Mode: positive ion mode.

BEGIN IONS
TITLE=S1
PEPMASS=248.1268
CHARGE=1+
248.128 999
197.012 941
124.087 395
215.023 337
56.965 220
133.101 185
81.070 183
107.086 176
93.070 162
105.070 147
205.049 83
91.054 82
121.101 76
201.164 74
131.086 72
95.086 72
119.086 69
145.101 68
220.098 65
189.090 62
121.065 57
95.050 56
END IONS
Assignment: Small ions: 145.101 C11H13+, 133.101 C10H13+, 124.087 C6H10N3+, 121.101 C9H13+, 121.065 C8H9O+, 119.086 C9H11+, 107.086 C8H11+, 105.070 C8H9+, 95.086 C7H11+, 95.050 C6H7O+, 93.070 C7H9+, 91.054 C7H7+, 81.070 C6H9+. tR 295 s.

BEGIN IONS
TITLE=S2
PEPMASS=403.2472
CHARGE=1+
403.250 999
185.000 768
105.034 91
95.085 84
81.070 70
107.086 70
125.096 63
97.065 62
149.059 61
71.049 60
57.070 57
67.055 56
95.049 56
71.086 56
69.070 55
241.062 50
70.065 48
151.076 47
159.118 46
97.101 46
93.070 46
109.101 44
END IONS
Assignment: Ion formula probably C24H35O5+. tR 301 s.

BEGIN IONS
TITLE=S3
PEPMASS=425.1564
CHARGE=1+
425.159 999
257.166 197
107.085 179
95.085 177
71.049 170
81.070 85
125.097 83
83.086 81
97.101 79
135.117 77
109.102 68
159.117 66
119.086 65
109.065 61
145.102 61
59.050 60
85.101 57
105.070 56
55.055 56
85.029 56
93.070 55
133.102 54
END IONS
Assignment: Ion formula probably C22H26NaO7+. This scan alone may not settle the call. (p = 0.80). tR 304 s.
Peak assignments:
55.055 C4H7+
59.050 C3H7O+
71.049 C4H7O+
81.070 C6H9+
83.086 C6H11+
85.029 C4H5O2+
85.101 C6H13+
93.070 C7H9+
95.085 C7H11+
97.101 C7H13+
105.070 C8H9+
107.085 C8H11+
109.065 C7H9O+
109.102 C8H13+
119.086 C9H11+
125.097 C8H13O+
133.102 C10H13+
135.117 C10H15+
145.102 C11H13+
159.117 C12H15+
425.159 C22H26NaO7+ precursor

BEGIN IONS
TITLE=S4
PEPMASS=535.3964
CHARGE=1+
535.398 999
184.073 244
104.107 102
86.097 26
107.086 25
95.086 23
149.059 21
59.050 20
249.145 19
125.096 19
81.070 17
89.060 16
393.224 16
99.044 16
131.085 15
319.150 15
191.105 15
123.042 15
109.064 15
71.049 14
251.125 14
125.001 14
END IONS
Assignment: Small ions: 131.085 C10H11+, 125.096 C8H13O+, 107.086 C8H11+, 104.107 C5H14NO+, 99.044 C5H7O2+, 95.086 C7H11+, 89.060 C4H9O2+, 86.097 C5H12N+, 81.070 C6H9+, 71.049 C4H7O+, 59.050 C3H7O+. Often a marker: 104.107 (choline); isomers are possible. tR 305 s.

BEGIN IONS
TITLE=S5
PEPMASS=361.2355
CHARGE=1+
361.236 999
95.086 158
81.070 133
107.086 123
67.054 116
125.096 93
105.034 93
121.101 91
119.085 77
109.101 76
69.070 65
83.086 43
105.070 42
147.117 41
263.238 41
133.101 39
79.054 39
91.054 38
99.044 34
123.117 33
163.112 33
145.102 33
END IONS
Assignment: Ion formula probably C22H33O4+. (p = 0.57). tR 306 s.
Peak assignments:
67.054 C5H7+
69.070 C5H9+
79.054 C6H7+
81.070 C6H9+
83.086 C6H11+
91.054 C7H7+
95.086 C7H11+
99.044 C5H7O2+
105.034 C7H5O+
105.070 C8H9+
107.086 C8H11+
109.101 C8H13+
119.085 C9H11+
121.101 C9H13+
123.117 C9H15+
125.096 C8H13O+
133.101 C10H13+
145.102 C11H13+
147.117 C11H15+
163.112 C11H15O+
263.238 C18H31O+
361.236 C22H33O4+ precursor

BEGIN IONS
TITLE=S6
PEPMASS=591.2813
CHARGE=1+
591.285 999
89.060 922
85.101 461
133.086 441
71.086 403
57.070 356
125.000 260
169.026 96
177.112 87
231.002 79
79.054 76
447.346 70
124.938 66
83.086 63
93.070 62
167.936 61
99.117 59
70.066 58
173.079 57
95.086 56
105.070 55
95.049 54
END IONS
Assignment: Small ions: 133.086 C6H13O3+, 105.070 C8H9+, 99.117 C7H15+, 95.086 C7H11+, 93.070 C7H9+, 89.060 C4H9O2+, 85.101 C6H13+, 83.086 C6H11+, 79.054 C6H7+, 71.086 C5H11+, 70.066 C4H8N+, 57.070 C4H9+. Often a marker: 133.086 (polyethylene glycol unit), 89.060 (polyethylene glycol unit); isomers are possible. tR 307 s.

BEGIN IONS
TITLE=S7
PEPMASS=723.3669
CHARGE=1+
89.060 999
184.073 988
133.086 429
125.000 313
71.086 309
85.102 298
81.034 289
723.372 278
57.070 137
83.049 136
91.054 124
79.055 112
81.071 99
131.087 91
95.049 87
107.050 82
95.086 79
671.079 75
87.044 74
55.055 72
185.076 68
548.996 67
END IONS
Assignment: Small ions: 107.050 C7H7O+, 95.086 C7H11+, 95.049 C6H7O+, 91.054 C7H7+, 89.060 C4H9O2+, 87.044 C4H7O2+, 85.102 C6H13+, 83.049 C5H7O+, 81.071 C6H9+, 81.034 C5H5O+, 79.055 C6H7+, 71.086 C5H11+, 57.070 C4H9+, 55.055 C4H7+. Often a marker: 89.060 (polyethylene glycol unit); isomers are possible. tR 308 s.

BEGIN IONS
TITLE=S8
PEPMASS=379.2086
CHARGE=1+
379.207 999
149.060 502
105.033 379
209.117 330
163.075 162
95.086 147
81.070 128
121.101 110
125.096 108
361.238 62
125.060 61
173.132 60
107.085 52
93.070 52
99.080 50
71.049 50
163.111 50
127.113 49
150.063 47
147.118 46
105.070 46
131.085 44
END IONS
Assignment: Tentative formulas, best first: C19H32NaO6+ (86% of fragment height). Small ions: 173.132 C13H17+, 131.085 C10H11+, 125.096 C8H13O+, 125.060 C7H9O2+, 121.101 C9H13+, 107.085 C8H11+, 105.070 C8H9+, 99.080 C6H11O+, 95.086 C7H11+, 93.070 C7H9+, 81.070 C6H9+, 71.049 C4H7O+. tR 309 s.

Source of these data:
Sample origin: Homo sapiens
MS platform: Q Exactive
Method: C18 RP-UHPLC Q Exactive positive
Material: feces
Swab type: S2
Extract: 50% methanol
Study: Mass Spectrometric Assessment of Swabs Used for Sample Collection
